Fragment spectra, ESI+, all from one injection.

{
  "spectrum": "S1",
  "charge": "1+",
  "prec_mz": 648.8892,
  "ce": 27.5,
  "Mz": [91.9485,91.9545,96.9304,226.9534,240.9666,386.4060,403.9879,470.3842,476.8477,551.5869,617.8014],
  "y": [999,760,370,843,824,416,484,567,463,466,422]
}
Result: Reads as inorganic or metal-containing ion. Elutes at 36.7 min.

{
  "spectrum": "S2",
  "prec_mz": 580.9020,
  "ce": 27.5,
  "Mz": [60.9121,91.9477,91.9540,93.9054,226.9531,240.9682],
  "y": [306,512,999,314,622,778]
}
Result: Reads as inorganic or metal-containing ion. Elutes at 36.8 min.

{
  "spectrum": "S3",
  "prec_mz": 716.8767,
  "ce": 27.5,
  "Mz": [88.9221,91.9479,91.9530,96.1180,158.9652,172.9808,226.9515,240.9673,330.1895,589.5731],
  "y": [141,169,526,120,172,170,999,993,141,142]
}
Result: Reads as salt cluster ion (C11H12O20Na11+). Elutes at 36.7 min.

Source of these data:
Instrument: Thermo Q Exactive Orbitrap
Run type: pooled QC
This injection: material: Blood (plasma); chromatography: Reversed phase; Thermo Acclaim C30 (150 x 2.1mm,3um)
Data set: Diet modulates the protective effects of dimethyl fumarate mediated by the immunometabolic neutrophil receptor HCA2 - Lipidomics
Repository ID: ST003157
